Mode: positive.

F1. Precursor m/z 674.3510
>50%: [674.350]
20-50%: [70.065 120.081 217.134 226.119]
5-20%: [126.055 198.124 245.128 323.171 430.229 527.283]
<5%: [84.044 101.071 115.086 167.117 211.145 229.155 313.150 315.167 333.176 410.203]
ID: [M+H]+ of C32H47N7O9; probably CC(C)C(NC(=O)C(CO)NC(=O)C(CCC(N)=O)NC(=O)C1CCCN1C(=O)C1CCCN1C(=O)C(N)Cc1ccccc1)C(=O)O or a near isomer. Likely class: Polypeptides. Confidence 0.76. RT 4.5 min.
Chance of each structure for C32H47N7O9 [M+H]+: CC(C)C(NC(=O)C(CO)NC(=O)C(CCC(N)=O)NC(=O)C1CCCN1C(=O)C1CCCN1C(=O)C(N)Cc1ccccc1)C(=O)O (0.76); other (0.24)
Fragment ions: 674.350 C32H48N7O9+ precursor; 245.128 C14H17N2O2+; 229.155 C11H21N2O3+; 226.119 C10H16N3O3+; 217.134 C13H17N2O+; 211.145 C11H19N2O2+; 198.124 C9H16N3O2+; 167.117 C9H15N2O+; 126.055 C6H8NO2+; 120.081 C8H10N+; 115.086 C5H11N2O+; 101.071 C4H9N2O+; 70.065 C4H8N+

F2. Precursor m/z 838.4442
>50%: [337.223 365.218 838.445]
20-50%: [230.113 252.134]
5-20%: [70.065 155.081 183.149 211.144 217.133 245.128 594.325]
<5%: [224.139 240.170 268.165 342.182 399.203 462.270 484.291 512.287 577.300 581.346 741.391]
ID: C41H60N9O10+; most likely C41H59N9O10 as [M+H]+. No structure assigned. Likely class: Peptidomimetics. Confidence 0.89. RT 4.5 min.
Chance of each structure for C41H59N9O10 [M+H]+: CCC(C)C(NC(=O)C1CCCN1C(=O)CNC(=O)C1CCCN1C(=O)C(Cc1ccccc1)NC(=O)C1CCCN1)C(=O)N1CCCC1C(=O)NC(CC(N)=O)C(=O)O (0.43); CC(C)CC(NC(=O)C1CCCN1C(=O)CNC(=O)C1CCCN1C(=O)C(Cc1ccccc1)NC(=O)C1CCCN1)C(=O)N1CCCC1C(=O)NC(CC(N)=O)C(=O)O (in silico) (0.03); other (0.54)
Fragment ions: 838.445 C41H60N9O10+ precursor; 245.128 C14H17N2O2+; 240.170 C12H22N3O2+; 217.133 C13H17N2O+; 211.144 C11H19N2O2+; 183.149 C10H19N2O+; 155.081 C7H11N2O2+; 70.065 C4H8N+

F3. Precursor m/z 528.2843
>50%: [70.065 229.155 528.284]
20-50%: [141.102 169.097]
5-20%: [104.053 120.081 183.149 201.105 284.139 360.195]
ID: C24H42N5O6S+; most likely C24H41N5O6S as [M+H]+. No structure assigned. Confidence 0.78. RT 4.5 min.
Fragment ions: 528.284 C24H42N5O6S+ precursor; 229.155 C11H21N2O3+; 201.105 C9H17N2OS+; 183.149 C10H19N2O+; 169.097 C8H13N2O2+; 141.102 C7H13N2O+; 120.081 C8H10N+; 104.053 C4H10NS+; 70.065 C4H8N+

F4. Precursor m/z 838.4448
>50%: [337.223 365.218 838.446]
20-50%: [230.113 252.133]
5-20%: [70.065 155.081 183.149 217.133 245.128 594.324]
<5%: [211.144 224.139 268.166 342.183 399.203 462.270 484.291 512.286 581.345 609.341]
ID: C41H60N9O10+; most likely C41H59N9O10 as [M+H]+. No structure assigned. Confidence 0.89. RT 4.5 min.
Chance of each structure for C41H59N9O10 [M+H]+: CCC(C)C(NC(=O)C1CCCN1C(=O)CNC(=O)C1CCCN1C(=O)C(Cc1ccccc1)NC(=O)C1CCCN1)C(=O)N1CCCC1C(=O)NC(CC(N)=O)C(=O)O (0.43); CC(C)CC(NC(=O)C1CCCN1C(=O)CNC(=O)C1CCCN1C(=O)C(Cc1ccccc1)NC(=O)C1CCCN1)C(=O)N1CCCC1C(=O)NC(CC(N)=O)C(=O)O (in silico) (0.03); other (0.54)
Fragment ions: 838.446 C41H60N9O10+ precursor; 217.133 C13H17N2O+; 211.144 C11H19N2O2+; 183.149 C10H19N2O+; 155.081 C7H11N2O2+; 70.065 C4H8N+

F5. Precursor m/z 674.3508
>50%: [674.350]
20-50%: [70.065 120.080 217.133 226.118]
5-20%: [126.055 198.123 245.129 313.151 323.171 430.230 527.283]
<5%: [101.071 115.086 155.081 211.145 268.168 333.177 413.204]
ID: [M+H]+ of C32H47N7O9; probably CC(C)C(NC(=O)C(CO)NC(=O)C(CCC(N)=O)NC(=O)C1CCCN1C(=O)C1CCCN1C(=O)C(N)Cc1ccccc1)C(=O)O or a near isomer. Likely class: Polypeptides. Confidence 0.75. RT 4.5 min.
Chance of each structure for C32H47N7O9 [M+H]+: CC(C)C(NC(=O)C(CO)NC(=O)C(CCC(N)=O)NC(=O)C1CCCN1C(=O)C1CCCN1C(=O)C(N)Cc1ccccc1)C(=O)O (0.75); other (0.25)
Fragment ions: 674.350 C32H48N7O9+ precursor; 245.129 C14H17N2O2+; 226.118 C10H16N3O3+; 217.133 C13H17N2O+; 198.123 C9H16N3O2+; 155.081 C7H11N2O2+; 126.055 C6H8NO2+; 120.080 C8H10N+; 115.086 C5H11N2O+; 101.071 C4H9N2O+; 70.065 C4H8N+

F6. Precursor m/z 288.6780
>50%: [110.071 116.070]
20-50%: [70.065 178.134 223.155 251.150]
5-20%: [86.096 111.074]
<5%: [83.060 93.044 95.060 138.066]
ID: Fragments with one fitting formula: 86.096 C5H12N+, 70.065 C4H8N+. Commonly read as 86.096 (leucine or isoleucine immonium), 70.065 (proline immonium), though other structures fit. No confident formula. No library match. RT 4.5 min.

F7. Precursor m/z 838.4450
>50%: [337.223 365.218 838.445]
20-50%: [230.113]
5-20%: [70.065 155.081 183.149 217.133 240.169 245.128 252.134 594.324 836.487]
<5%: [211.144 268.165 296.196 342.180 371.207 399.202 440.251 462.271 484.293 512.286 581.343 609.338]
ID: C41H60N9O10+; most likely C41H59N9O10 as [M+H]+. No structure assigned. Likely class: Peptidomimetics. Confidence 0.89. RT 4.6 min.
Chance of each structure for C41H59N9O10 [M+H]+: CCC(C)C(NC(=O)C1CCCN1C(=O)CNC(=O)C1CCCN1C(=O)C(Cc1ccccc1)NC(=O)C1CCCN1)C(=O)N1CCCC1C(=O)NC(CC(N)=O)C(=O)O (0.43); CC(C)CC(NC(=O)C1CCCN1C(=O)CNC(=O)C1CCCN1C(=O)C(Cc1ccccc1)NC(=O)C1CCCN1)C(=O)N1CCCC1C(=O)NC(CC(N)=O)C(=O)O (in silico) (0.03); other (0.54)
Fragment ions: 838.445 C41H60N9O10+ precursor; 217.133 C13H17N2O+; 211.144 C11H19N2O2+; 183.149 C10H19N2O+; 155.081 C7H11N2O2+; 70.065 C4H8N+

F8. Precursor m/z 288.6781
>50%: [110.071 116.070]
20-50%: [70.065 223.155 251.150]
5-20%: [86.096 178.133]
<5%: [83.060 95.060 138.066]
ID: Fragments with one fitting formula: 86.096 C5H12N+, 70.065 C4H8N+. Commonly read as 86.096 (leucine or isoleucine immonium), 70.065 (proline immonium), though other structures fit. No confident formula. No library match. RT 4.6 min.

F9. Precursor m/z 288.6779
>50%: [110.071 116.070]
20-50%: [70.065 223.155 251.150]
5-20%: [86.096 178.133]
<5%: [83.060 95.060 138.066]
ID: Fragments with one fitting formula: 86.096 C5H12N+, 70.065 C4H8N+. Commonly read as 86.096 (leucine or isoleucine immonium), 70.065 (proline immonium), though other structures fit. No confident formula. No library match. RT 4.6 min.

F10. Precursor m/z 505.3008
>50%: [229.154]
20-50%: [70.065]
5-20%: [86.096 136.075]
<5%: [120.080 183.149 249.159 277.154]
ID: Tentatively CCC(C)C(NC(=O)C1CCCN1C(=O)C(NC(=O)C(N)Cc1ccc(O)cc1)C(C)CC)C(=O)O or a related isomer (C26H40N4O6, [M+H]+). Confidence 0.53. RT 4.6 min.
Fragment ions: 249.159 C14H21N2O2+; 229.154 C11H21N2O3+; 136.075 C8H10NO+; 86.096 C5H12N+; 70.065 C4H8N+

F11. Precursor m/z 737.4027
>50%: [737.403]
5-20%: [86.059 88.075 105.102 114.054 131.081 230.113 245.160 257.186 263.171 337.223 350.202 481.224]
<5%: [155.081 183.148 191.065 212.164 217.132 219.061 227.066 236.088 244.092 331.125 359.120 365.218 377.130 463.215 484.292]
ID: Fragments with one fitting formula: 105.102 C4H13N2O+, 88.075 C4H10NO+, 86.059 C4H8NO+. No confident formula. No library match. RT 4.6 min.

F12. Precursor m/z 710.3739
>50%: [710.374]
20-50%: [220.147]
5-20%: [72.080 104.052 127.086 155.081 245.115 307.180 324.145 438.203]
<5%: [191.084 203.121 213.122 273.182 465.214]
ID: Tentative composition C29H56N7O11S+. This scan alone may not settle the call. Confidence 0.73. RT 4.6 min.
Fragment ions: 710.374 C29H56N7O11S+ precursor; 220.147 C9H22N3OS+; 213.122 C10H17N2O3+; 203.121 C9H19N2OS+; 155.081 C7H11N2O2+; 127.086 C6H11N2O+; 104.052 C4H10NS+; 72.080 C4H10N+

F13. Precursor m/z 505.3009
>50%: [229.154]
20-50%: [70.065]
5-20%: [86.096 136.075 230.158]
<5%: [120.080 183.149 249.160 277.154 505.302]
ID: Tentatively CCC(C)C(NC(=O)C1CCCN1C(=O)C(NC(=O)C(N)Cc1ccc(O)cc1)C(C)CC)C(=O)O or a related isomer (C26H40N4O6, [M+H]+). Confidence 0.53. RT 4.6 min.
Fragment ions: 505.302 C26H41N4O6+ precursor; 249.160 C14H21N2O2+; 229.154 C11H21N2O3+; 136.075 C8H10NO+; 86.096 C5H12N+; 70.065 C4H8N+

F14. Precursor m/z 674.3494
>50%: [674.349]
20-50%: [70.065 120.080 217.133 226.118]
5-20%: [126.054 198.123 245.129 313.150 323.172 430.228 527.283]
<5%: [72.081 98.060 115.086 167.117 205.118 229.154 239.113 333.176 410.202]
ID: [M+H]+ of C32H47N7O9; probably CC(C)C(NC(=O)C(CO)NC(=O)C(CCC(N)=O)NC(=O)C1CCCN1C(=O)C1CCCN1C(=O)C(N)Cc1ccccc1)C(=O)O or a near isomer. Likely class: Polypeptides. Confidence 0.76. RT 4.6 min.
Chance of each structure for C32H47N7O9 [M+H]+: CC(C)C(NC(=O)C(CO)NC(=O)C(CCC(N)=O)NC(=O)C1CCCN1C(=O)C1CCCN1C(=O)C(N)Cc1ccccc1)C(=O)O (0.76); other (0.24)
Fragment ions: 674.349 C32H48N7O9+ precursor; 333.176 C13H25N4O6+; 245.129 C14H17N2O2+; 229.154 C11H21N2O3+; 226.118 C10H16N3O3+; 217.133 C13H17N2O+; 198.123 C9H16N3O2+; 167.117 C9H15N2O+; 126.054 C6H8NO2+; 120.080 C8H10N+; 115.086 C5H11N2O+; 98.060 C5H8NO+; 70.065 C4H8N+

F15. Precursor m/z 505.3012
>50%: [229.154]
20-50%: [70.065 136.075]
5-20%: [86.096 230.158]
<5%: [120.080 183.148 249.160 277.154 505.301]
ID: Tentatively CCC(C)C(NC(=O)C1CCCN1C(=O)C(NC(=O)C(N)Cc1ccc(O)cc1)C(C)CC)C(=O)O or a related isomer (C26H40N4O6, [M+H]+). Confidence 0.53. RT 4.6 min.
Fragment ions: 505.301 C26H41N4O6+ precursor; 229.154 C11H21N2O3+; 136.075 C8H10NO+; 86.096 C5H12N+; 70.065 C4H8N+

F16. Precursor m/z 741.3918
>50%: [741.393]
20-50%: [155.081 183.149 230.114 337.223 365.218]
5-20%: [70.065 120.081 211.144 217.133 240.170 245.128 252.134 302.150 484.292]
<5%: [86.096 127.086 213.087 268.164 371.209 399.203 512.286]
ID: C36H53N8O9+; most likely C36H52N8O9 as [M+H]+. No structure assigned. Confidence 0.86. RT 4.6 min.
Chance of each structure for C36H52N8O9 [M+H]+: CCC(C)C(NC(=O)C1CCCN1C(=O)CNC(=O)C1CCCN1C(=O)C(N)Cc1ccccc1)C(=O)N1CCCC1C(=O)NC(CC(N)=O)C(=O)O (0.47); other (0.53)
Fragment ions: 741.393 C36H53N8O9+ precursor; 302.150 C16H20N3O3+; 252.134 C12H18N3O3+; 240.170 C12H22N3O2+; 217.133 C13H17N2O+; 211.144 C11H19N2O2+; 183.149 C10H19N2O+; 155.081 C7H11N2O2+; 127.086 C6H11N2O+; 120.081 C8H10N+; 70.065 C4H8N+

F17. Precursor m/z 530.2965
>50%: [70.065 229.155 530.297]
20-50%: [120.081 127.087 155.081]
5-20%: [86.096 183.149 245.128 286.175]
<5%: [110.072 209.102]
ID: Tentatively CCC(C)C(NC(=O)C1CCCN1C(=O)CNC(=O)C1CCCN1C(=O)C(N)Cc1ccccc1)C(=O)O or a related isomer (C27H39N5O6, [M+H]+). Likely class: Polypeptides. Confidence 0.53. RT 4.7 min.
Chance of each structure for C27H39N5O6 [M+H]+: CCC(C)C(NC(=O)C1CCCN1C(=O)CNC(=O)C1CCCN1C(=O)C(N)Cc1ccccc1)C(=O)O (0.40); CC(C)CC(NC(=O)C1CCCN1C(=O)CNC(=O)C1CCCN1C(=O)C(N)Cc1ccccc1)C(=O)O (in silico) (0.04); other (0.56)
Fragment ions: 530.297 C27H40N5O6+ precursor; 286.175 C13H24N3O4+; 245.128 C14H17N2O2+; 229.155 C11H21N2O3+; 183.149 C10H19N2O+; 155.081 C7H11N2O2+; 127.087 C6H11N2O+; 120.081 C8H10N+; 110.072 C5H8N3+; 86.096 C5H12N+; 70.065 C4H8N+

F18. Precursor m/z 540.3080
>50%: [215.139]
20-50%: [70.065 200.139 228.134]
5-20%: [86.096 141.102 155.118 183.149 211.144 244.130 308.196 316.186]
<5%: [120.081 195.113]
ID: Fragments with one fitting formula: 86.096 C5H12N+, 70.065 C4H8N+. Commonly read as 86.096 (leucine or isoleucine immonium), 70.065 (proline immonium), though other structures fit. No confident formula. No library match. RT 4.7 min.

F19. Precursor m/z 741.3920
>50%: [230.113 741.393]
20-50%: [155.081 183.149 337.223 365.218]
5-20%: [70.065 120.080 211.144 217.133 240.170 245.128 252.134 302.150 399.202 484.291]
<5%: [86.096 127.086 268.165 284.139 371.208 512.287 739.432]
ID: C36H53N8O9+; most likely C36H52N8O9 as [M+H]+. No structure assigned. Confidence 0.86. RT 4.7 min.
Chance of each structure for C36H52N8O9 [M+H]+: CCC(C)C(NC(=O)C1CCCN1C(=O)CNC(=O)C1CCCN1C(=O)C(N)Cc1ccccc1)C(=O)N1CCCC1C(=O)NC(CC(N)=O)C(=O)O (0.47); other (0.53)
Fragment ions: 741.393 C36H53N8O9+ precursor; 284.139 C16H18N3O2+; 268.165 C13H22N3O3+; 252.134 C12H18N3O3+; 240.170 C12H22N3O2+; 217.133 C13H17N2O+; 211.144 C11H19N2O2+; 183.149 C10H19N2O+; 155.081 C7H11N2O2+; 127.086 C6H11N2O+; 120.080 C8H10N+; 70.065 C4H8N+

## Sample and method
Source: Burkholderia cenocepacia
Mass spectrometer: impact II
Study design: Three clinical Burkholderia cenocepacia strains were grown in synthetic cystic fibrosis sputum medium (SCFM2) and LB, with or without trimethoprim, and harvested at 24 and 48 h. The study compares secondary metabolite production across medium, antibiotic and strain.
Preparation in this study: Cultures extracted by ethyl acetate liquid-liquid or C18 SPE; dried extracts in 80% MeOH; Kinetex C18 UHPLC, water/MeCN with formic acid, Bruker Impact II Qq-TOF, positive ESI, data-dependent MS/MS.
Sample: strain: K56-2; treatment: vehicle (DMSO); time: 48 h; extract: C18 solid-phase extraction; medium: LB
Title: Burkholderia trimethoprim SCFM2vsLB
